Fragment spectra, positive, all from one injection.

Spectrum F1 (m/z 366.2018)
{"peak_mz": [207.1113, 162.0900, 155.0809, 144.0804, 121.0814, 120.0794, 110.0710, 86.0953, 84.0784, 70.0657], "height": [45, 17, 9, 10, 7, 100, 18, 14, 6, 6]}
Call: Ion C18H28N3O5+, likely [M+H]+ of C18H27N3O5; structure open. Class: Polypeptides. RT 3.2 min.
Candidates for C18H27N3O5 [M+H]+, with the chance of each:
  Ser-Phe-Leu, CC(C)CC(NC(=O)C(Cc1ccccc1)NC(=O)C(N)CO)C(=O)O (0.23)
  Ser-Phe-Ile, CCC(C)C(NC(=O)C(Cc1ccccc1)NC(=O)C(N)CO)C(=O)O (0.15)
  other (0.62)
Peaks:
  70.0657 C4H8N+
  86.0953 C5H12N+
  110.0710 C5H8N3+
  144.0804 C10H10N+
  155.0809 C7H11N2O2+
  162.0900 C10H12NO+
  207.1113 C11H15N2O2+ (C7H13NO3 lost)

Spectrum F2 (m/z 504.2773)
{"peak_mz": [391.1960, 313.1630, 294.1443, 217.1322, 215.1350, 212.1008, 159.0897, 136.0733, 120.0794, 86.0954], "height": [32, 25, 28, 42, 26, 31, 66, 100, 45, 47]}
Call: Ion C25H38N5O6+, likely [M+H]+ of C25H37N5O6; structure open. This scan alone may not settle the call. RT 3.2 min.
Peaks:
  86.0954 C5H12N+
  159.0897 C10H11N2+
  212.1008 C9H14N3O3+
  217.1322 C13H17N2O+

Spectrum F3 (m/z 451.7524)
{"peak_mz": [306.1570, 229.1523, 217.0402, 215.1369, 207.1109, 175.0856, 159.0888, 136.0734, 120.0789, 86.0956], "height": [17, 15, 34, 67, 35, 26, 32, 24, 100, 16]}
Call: Low-mass fragments fit 86.0956 C5H12N+. Possible markers: 86.0956 (leucine or isoleucine immonium). No confident formula. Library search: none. RT 3.2 min.

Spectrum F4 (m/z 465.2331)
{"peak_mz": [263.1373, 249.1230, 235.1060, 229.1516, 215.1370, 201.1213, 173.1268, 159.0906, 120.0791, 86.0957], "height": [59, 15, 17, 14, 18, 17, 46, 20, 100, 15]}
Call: Ion C22H33N4O7+, likely [M+H]+ of C22H32N4O7; structure open. This scan alone may not settle the call. RT 3.2 min.
Peaks:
  86.0957 C5H12N+
  159.0906 C10H11N2+
  173.1268 C8H17N2O2+
  201.1213 C9H17N2O3+
  215.1370 C10H19N2O3+
  229.1516 C11H21N2O3+
  235.1060 C12H15N2O3+
  263.1373 C14H19N2O3+

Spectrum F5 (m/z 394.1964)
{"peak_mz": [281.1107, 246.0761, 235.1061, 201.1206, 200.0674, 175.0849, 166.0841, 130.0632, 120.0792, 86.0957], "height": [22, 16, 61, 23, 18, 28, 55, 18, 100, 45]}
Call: Ion C19H28N3O6+, likely [M+H]+ of C19H27N3O6; structure open. RT 3.2 min.
Candidates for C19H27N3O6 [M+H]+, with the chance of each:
  Asp-Phe-Leu, CC(C)CC(NC(=O)C(Cc1ccccc1)NC(=O)C(N)CC(=O)O)C(=O)O (0.15)
  Asp-Phe-Ile, CCC(C)C(NC(=O)C(Cc1ccccc1)NC(=O)C(N)CC(=O)O)C(=O)O (0.08)
  other (0.77)
Peaks:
  86.0957 C5H12N+
  130.0632 C9H8N+
  166.0841 C9H12NO2+
  175.0849 C10H11N2O+
  200.0674 C12H10NO2+ (C7H18N2O4 lost)
  201.1206 C9H17N2O3+ (C10H11NO3 lost)
  235.1061 C12H15N2O3+ (C7H13NO3 lost)
  281.1107 C13H17N2O5+ (C6H11NO lost)

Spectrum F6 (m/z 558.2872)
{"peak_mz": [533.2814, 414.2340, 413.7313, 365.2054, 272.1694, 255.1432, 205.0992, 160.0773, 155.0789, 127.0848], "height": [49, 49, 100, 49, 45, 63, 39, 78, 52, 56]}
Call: Best ion formula, uncertain: C22H49KNO12+. This ion alone may not settle the call. RT 3.2 min.

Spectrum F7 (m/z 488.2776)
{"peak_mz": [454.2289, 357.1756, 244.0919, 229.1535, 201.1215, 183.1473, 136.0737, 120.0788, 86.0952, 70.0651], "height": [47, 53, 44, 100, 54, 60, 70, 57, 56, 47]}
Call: Low-mass fragments fit 86.0952 C5H12N+, 70.0651 C4H8N+. Possible markers: 86.0952 (leucine or isoleucine immonium), 70.0651 (proline immonium). No confident formula. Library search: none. RT 3.2 min.

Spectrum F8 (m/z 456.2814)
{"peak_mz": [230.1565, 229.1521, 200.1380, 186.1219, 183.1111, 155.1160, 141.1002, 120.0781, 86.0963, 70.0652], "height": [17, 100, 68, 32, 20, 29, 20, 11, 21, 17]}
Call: Ion C21H38N5O6+, likely [M+H]+ of C21H37N5O6; structure open. RT 3.3 min.
Peaks:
  70.0652 C4H8N+
  86.0963 C5H12N+
  141.1002 C7H13N2O+
  155.1160 C8H15N2O+
  183.1111 C9H15N2O2+
  186.1219 C8H16N3O2+
  200.1380 C9H18N3O2+
  229.1521 C11H21N2O3+

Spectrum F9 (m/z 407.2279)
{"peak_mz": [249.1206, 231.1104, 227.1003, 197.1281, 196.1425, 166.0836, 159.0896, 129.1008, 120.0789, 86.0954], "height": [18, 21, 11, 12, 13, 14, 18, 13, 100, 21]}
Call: Tentatively Gln-Leu-Phe, CC(C)CC(NC(=O)C(N)CCC(N)=O)C(=O)NC(Cc1ccccc1)C(=O)O or a related isomer (C20H30N4O5, [M+H]+). Class: Polypeptides. RT 3.3 min.
Peaks:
  86.0954 C5H12N+
  129.1008 C6H13N2O+
  159.0896 C10H11N2+
  166.0836 C9H12NO2+
  196.1425 C10H18N3O+
  197.1281 C10H17N2O2+
  227.1003 C10H15N2O4+ (C10H16N2O lost)
  231.1104 C13H15N2O2+ (C7H16N2O3 lost)
  249.1206 C13H17N2O3+ (C7H14N2O2 lost)

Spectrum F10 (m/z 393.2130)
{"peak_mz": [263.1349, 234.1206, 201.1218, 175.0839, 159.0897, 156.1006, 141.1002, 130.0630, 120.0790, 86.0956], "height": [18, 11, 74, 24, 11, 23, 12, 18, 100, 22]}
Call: Tentatively Leu-Asn-Phe, CC(C)CC(N)C(=O)NC(CC(N)=O)C(=O)NC(Cc1ccccc1)C(=O)O or a related isomer (C19H28N4O5, [M+H]+). Class: Polypeptides. RT 3.3 min.
Peaks:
  86.0956 C5H12N+
  130.0630 C9H8N+
  141.1002 C7H13N2O+
  156.1006 C8H14NO2+
  159.0897 C10H11N2+
  175.0839 C10H11N2O+
  201.1218 C9H17N2O3+ (C10H12N2O2 lost)
  234.1206 C12H16N3O2+ (C7H13NO3 lost)
  263.1349 C14H19N2O3+ (C5H10N2O2 lost)

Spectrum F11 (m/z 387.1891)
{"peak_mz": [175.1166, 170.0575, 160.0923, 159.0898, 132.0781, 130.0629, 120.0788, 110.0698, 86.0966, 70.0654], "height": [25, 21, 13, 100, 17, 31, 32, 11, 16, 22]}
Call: Low-mass fragments fit 86.0966 C5H12N+, 70.0654 C4H8N+. Possible markers: 86.0966 (leucine or isoleucine immonium), 70.0654 (proline immonium). No confident formula. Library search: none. RT 3.3 min.

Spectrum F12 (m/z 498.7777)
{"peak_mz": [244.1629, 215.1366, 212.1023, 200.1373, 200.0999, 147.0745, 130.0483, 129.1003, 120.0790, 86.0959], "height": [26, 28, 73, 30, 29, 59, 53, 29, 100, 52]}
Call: Low-mass fragments fit 86.0959 C5H12N+. Possible markers: 86.0959 (leucine or isoleucine immonium). No confident formula. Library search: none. RT 3.3 min.

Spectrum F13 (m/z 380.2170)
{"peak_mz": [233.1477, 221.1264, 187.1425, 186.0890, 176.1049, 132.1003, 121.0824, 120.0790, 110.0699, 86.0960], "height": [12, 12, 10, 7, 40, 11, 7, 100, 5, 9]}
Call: Tentatively Phe-Leu-Thr, CC(C)CC(NC(=O)C(N)Cc1ccccc1)C(=O)NC(C(=O)O)C(C)O or a related isomer (C19H29N3O5, [M+H]+). RT 3.4 min.
Peaks:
  86.0960 C5H12N+
  110.0699 C5H8N3+
  132.1003 C6H14NO2+
  176.1049 C11H14NO+
  186.0890 C12H12NO+ (C7H18N2O4 lost)
  187.1425 C9H19N2O2+ (C10H11NO3 lost)
  221.1264 C12H17N2O2+ (C7H13NO3 lost)
  233.1477 C10H21N2O4+ (C9H9NO lost)

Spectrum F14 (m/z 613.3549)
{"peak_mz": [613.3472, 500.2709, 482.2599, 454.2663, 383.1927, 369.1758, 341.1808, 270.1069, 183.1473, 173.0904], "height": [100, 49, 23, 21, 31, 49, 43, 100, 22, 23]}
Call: Best ion formula, uncertain: C28H49N6O9+. RT 3.4 min.
Peaks:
  173.0904 C7H13N2O3+
  183.1473 C10H19N2O+
  270.1069 C11H16N3O5+
  341.1808 C15H25N4O5+
  369.1758 C16H25N4O6+
  454.2663 C26H36N3O4+ (C2H13N3O5 lost)
  613.3472 precursor

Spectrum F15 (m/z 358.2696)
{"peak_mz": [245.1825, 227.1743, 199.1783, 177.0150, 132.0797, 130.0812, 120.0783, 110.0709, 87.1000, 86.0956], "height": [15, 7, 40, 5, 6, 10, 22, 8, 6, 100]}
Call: Ion C18H36N3O4+, likely [M+H]+ of C18H35N3O4; structure open. RT 3.4 min.
Candidates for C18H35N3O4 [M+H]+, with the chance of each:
  Leu-leu-leu, CC(C)CC(N)C(=O)NC(CC(C)C)C(=O)NC(CC(C)C)C(=O)O (0.15)
  Ile-Ile-Ile, CCC(C)C(N)C(=O)NC(C(=O)NC(C(=O)O)C(C)CC)C(C)CC (0.04)
  other (0.81)
Peaks:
  86.0956 C5H12N+
  110.0709 C5H8N3+
  132.0797 C9H10N+
  199.1783 C11H23N2O+ (C7H13NO3 lost)
  227.1743 C12H23N2O2+ (C6H13NO2 lost)
  245.1825 C12H25N2O3+ (C6H11NO lost)

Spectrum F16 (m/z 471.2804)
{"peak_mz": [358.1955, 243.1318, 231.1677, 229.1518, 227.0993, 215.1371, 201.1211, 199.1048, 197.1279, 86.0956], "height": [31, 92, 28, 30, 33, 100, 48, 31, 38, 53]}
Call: Best ion formula, uncertain: C22H39N4O7+. RT 3.4 min.
Peaks:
  86.0956 C5H12N+
  197.1279 C10H17N2O2+
  199.1048 C9H15N2O3+
  201.1211 C9H17N2O3+
  215.1371 C10H19N2O3+
  227.0993 C10H15N2O4+
  229.1518 C11H21N2O3+
  231.1677 C11H23N2O3+
  243.1318 C11H19N2O4+

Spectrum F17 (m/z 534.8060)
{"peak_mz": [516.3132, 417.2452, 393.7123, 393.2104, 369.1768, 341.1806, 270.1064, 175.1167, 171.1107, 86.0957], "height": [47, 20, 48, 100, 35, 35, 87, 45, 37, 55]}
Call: Low-mass fragments fit 86.0957 C5H12N+. Possible markers: 86.0957 (leucine or isoleucine immonium). No confident formula. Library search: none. RT 3.4 min.

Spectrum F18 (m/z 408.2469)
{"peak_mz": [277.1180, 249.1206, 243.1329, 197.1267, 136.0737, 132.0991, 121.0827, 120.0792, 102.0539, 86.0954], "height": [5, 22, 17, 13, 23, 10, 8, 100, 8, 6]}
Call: Ion C21H34N3O5+, likely [M+H]+ of C21H33N3O5; structure open. This scan alone may not settle the call. RT 3.4 min.
Peaks:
  86.0954 C5H12N+
  102.0539 C4H8NO2+
  132.0991 C6H14NO2+
  197.1267 C10H17N2O2+
  243.1329 C11H19N2O4+ (C10H15NO lost)
  249.1206 C13H17N2O3+ (C8H17NO2 lost)
  277.1180 C14H17N2O4+ (C7H17NO lost)

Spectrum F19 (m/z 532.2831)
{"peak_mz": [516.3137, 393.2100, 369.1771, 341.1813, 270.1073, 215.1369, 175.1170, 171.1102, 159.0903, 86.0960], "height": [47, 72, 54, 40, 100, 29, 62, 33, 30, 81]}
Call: Low-mass fragments fit 86.0960 C5H12N+. Possible markers: 86.0960 (leucine or isoleucine immonium). No confident formula. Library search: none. RT 3.5 min.

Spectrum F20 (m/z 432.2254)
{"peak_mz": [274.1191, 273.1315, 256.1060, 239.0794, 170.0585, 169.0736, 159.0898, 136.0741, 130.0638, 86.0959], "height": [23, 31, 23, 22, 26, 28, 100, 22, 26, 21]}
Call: Tentatively CC(C)CC(NC(=O)C(N)Cc1c[nH]c2ccccc12)C(=O)NC(CC(N)=O)C(=O)O or a related isomer (C21H29N5O5, [M+H]+). RT 3.5 min.
Peaks:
  86.0959 C5H12N+
  130.0638 C9H8N+
  159.0898 C10H11N2+
  169.0736 C11H9N2+
  170.0585 C11H8NO+
  239.0794 C14H11N2O2+ (C7H19N3O3 lost)
  256.1060 C14H14N3O2+ (C7H16N2O3 lost)
  273.1315 C14H17N4O2+ (C7H13NO3 lost)
  274.1191 C19H16NO+ (C2H14N4O4 lost)

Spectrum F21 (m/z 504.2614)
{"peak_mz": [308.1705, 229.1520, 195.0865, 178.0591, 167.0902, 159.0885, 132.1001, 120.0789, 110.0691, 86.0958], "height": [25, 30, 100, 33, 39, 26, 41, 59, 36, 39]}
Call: Low-mass fragments fit 86.0958 C5H12N+. Possible markers: 86.0958 (leucine or isoleucine immonium). No confident formula. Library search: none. RT 3.5 min.

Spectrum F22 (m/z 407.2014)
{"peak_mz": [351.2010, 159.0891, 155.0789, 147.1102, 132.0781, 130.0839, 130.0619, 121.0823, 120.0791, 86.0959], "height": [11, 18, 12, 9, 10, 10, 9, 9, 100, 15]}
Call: Low-mass fragments fit 147.1102 C6H15N2O2+, 86.0959 C5H12N+. Possible markers: 86.0959 (leucine or isoleucine immonium). Tentative formulas, best first: C17H31N2O9+ (score 0.23, explains 88%). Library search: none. RT 3.5 min.

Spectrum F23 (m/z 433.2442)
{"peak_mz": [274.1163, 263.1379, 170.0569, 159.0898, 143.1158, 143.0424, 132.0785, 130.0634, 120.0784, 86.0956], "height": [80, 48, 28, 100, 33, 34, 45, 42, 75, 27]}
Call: Best ion formula, uncertain: C22H33N4O5+. RT 3.5 min.
Peaks:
  86.0956 C5H12N+
  130.0634 C9H8N+
  132.0785 C9H10N+
  143.0424 C5H7N2O3+
  143.1158 C7H15N2O+
  159.0898 C10H11N2+
  274.1163 C14H16N3O3+ (C8H17NO2 lost)

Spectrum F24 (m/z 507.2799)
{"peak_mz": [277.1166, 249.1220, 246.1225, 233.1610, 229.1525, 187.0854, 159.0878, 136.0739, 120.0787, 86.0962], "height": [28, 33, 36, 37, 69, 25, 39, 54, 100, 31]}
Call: Ion C25H39N4O7+, likely [M+H]+ of C25H38N4O7; structure open. RT 3.6 min.
Peaks:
  86.0962 C5H12N+
  187.0854 C11H11N2O+
  229.1525 C11H21N2O3+
  233.1610 C14H21N2O+
  246.1225 C13H16N3O2+
  249.1220 C13H17N2O3+
  277.1166 C14H17N2O4+

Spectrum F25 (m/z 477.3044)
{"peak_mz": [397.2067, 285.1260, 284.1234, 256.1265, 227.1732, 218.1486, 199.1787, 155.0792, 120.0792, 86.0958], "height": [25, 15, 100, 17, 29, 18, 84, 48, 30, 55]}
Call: Low-mass fragments fit 86.0958 C5H12N+. Possible markers: 86.0958 (leucine or isoleucine immonium). Tentative formulas, best first: C25H41N4O5+ (score 0.19, explains 87%). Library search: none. RT 3.6 min.

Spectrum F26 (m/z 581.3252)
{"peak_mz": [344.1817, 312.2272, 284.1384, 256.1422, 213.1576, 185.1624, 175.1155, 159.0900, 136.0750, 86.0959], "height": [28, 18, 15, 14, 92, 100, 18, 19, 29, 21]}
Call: Low-mass fragments fit 86.0959 C5H12N+. Possible markers: 86.0959 (leucine or isoleucine immonium). No confident formula. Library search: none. RT 3.6 min.

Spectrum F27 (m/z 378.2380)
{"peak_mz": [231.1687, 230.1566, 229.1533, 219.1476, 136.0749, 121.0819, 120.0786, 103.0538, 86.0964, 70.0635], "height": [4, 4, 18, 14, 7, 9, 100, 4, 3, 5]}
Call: Ion C20H32N3O4+, likely [M+H]+ of C20H31N3O4; structure open. RT 3.6 min.
Candidates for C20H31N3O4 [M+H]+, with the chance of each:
  Phe-Val-Ile, CCC(C)C(NC(=O)C(NC(=O)C(N)Cc1ccccc1)C(C)C)C(=O)O (0.05)
  Phe-Leu-Val, CC(C)CC(NC(=O)C(N)Cc1ccccc1)C(=O)NC(C(=O)O)C(C)C (0.05)
  Phe-Ile-Val, CCC(C)C(NC(=O)C(N)Cc1ccccc1)C(=O)NC(C(=O)O)C(C)C (0.04)
  other (0.86)
Peaks:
  70.0635 C4H8N+
  219.1476 C13H19N2O+ (C7H13NO3 lost)
  229.1533 C11H21N2O3+ (C9H11NO lost)

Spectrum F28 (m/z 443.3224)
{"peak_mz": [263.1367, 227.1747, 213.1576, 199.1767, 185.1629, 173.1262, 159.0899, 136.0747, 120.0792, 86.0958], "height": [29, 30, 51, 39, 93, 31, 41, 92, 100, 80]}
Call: Ion C22H43N4O5+, likely [M+H]+ of C22H42N4O5; structure open. Class: Polypeptides. RT 3.6 min.
Peaks:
  86.0958 C5H12N+
  159.0899 C10H11N2+
  173.1262 C8H17N2O2+
  185.1629 C10H21N2O+
  199.1767 C11H23N2O+
  213.1576 C11H21N2O2+
  227.1747 C12H23N2O2+

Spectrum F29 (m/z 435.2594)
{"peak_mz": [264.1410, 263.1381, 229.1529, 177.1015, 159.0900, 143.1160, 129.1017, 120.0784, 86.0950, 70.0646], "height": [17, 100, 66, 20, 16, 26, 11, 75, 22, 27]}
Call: Ion C22H35N4O5+, likely [M+H]+ of C22H34N4O5; structure open. Class: Polypeptides. This scan alone may not settle the call. RT 3.6 min.
Candidates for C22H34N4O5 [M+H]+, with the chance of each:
  CC(C)CC(NC(=O)C(Cc1ccccc1)NC(=O)CN)C(=O)NC(C(=O)O)C(C)C (in silico) (0.16)
  other (0.84)
Peaks:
  70.0646 C4H8N+
  86.0950 C5H12N+
  129.1017 C6H13N2O+
  143.1160 C7H15N2O+
  159.0900 C10H11N2+
  177.1015 C10H13N2O+
  229.1529 C11H21N2O3+

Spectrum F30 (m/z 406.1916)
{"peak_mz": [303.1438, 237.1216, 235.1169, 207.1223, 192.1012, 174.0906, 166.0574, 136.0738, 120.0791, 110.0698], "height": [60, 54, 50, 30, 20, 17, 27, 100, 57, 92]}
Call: No confident formula. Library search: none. RT 3.6 min.

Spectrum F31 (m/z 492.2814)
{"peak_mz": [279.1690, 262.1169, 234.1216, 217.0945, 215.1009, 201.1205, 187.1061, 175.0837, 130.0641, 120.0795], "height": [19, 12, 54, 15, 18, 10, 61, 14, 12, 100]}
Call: Ion C24H38N5O6+, likely [M+H]+ of C24H37N5O6; structure open. This scan alone may not settle the call. RT 3.6 min.
Candidates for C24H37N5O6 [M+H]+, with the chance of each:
  CCC(C)C(NC(=O)C(NC(=O)C(CC(N)=O)NC(=O)C(N)Cc1ccccc1)C(C)C)C(=O)O (in silico) (0.07)
  CC(C)CC(NC(=O)C(NC(=O)C(CC(N)=O)NC(=O)C(N)Cc1ccccc1)C(C)C)C(=O)O (in silico) (0.05)
  other (0.88)
Peaks:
  130.0641 C9H8N+
  187.1061 C8H15N2O3+
  201.1205 C9H17N2O3+
  215.1009 C9H15N2O4+
  217.0945 C12H13N2O2+
  234.1216 C12H16N3O2+
  262.1169 C13H16N3O3+

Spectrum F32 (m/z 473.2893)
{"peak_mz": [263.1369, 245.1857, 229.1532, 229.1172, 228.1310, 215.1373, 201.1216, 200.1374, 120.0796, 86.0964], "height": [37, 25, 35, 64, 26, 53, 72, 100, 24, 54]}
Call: Low-mass fragments fit 86.0964 C5H12N+. Possible markers: 86.0964 (leucine or isoleucine immonium). No confident formula. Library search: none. RT 3.6 min.

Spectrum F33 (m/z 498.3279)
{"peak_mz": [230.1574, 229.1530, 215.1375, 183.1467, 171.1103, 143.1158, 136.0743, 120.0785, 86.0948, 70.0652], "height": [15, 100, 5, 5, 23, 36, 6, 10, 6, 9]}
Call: Ion C24H44N5O6+, likely [M+H]+ of C24H43N5O6; structure open. RT 3.6 min.
Peaks:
  70.0652 C4H8N+
  86.0948 C5H12N+
  143.1158 C7H15N2O+
  171.1103 C8H15N2O2+
  183.1467 C10H19N2O+
  215.1375 C10H19N2O3+
  229.1530 C11H21N2O3+

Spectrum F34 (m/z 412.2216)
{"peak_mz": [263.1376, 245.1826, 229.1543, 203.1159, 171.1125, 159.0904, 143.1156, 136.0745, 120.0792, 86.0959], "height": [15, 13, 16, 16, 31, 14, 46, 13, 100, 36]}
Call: Ion C23H30N3O4+, likely [M+H]+ of C23H29N3O4; structure open. RT 3.7 min.
Candidates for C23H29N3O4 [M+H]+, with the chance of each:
  Phe-Val-Phe, CC(C)C(NC(=O)C(N)Cc1ccccc1)C(=O)NC(Cc1ccccc1)C(=O)O (0.12)
  Val-Phe-Phe, CC(C)C(N)C(=O)NC(Cc1ccccc1)C(=O)NC(Cc1ccccc1)C(=O)O (0.07)
  other (0.81)
Peaks:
  86.0959 C5H12N+
  143.1156 C7H15N2O+
  159.0904 C10H11N2+
  171.1125 C8H15N2O2+
  203.1159 C12H15N2O+
  263.1376 C14H19N2O3+ (C9H11NO lost)

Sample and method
Organism or sample type: Mus musculus
Mass spectrometer: impact
Preparation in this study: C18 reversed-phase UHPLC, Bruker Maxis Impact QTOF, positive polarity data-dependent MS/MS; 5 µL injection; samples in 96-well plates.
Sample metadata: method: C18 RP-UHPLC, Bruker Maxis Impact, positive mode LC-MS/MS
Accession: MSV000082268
